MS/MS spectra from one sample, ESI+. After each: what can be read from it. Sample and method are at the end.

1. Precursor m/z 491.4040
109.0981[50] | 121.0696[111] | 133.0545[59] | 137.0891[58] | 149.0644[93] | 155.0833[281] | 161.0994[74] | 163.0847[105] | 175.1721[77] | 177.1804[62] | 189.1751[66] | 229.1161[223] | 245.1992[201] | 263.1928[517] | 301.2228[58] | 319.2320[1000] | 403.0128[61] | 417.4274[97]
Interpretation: Ion formula C31H55O4+; adduct and structure open. This scan alone may not settle the call. Some main peaks are unassigned, so the spectrum may be mixed. tR 3858 s.

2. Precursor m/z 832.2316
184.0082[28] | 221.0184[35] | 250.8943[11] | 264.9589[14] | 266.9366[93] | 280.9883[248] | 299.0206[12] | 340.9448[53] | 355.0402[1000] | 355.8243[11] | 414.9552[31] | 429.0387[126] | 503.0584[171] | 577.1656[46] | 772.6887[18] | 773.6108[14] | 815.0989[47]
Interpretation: Reads as siloxane background ion. This scan alone may not settle the call. tR 3859 s.

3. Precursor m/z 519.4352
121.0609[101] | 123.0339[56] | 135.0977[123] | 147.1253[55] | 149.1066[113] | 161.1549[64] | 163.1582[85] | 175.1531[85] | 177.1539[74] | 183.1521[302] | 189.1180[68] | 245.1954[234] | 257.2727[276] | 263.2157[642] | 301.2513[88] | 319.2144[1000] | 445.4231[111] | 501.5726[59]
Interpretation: Ion formula C33H59O4+; adduct and structure open. This scan alone may not settle the call. Some main peaks are unassigned, so the spectrum may be mixed. tR 3857 s.

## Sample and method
Source: Mus musculus
Sample: strain: C57BL/6J; material: lung; method: LC-MS/MS lipidomics, HSS T3 column, Velos Orbitrap, positive mode
Study: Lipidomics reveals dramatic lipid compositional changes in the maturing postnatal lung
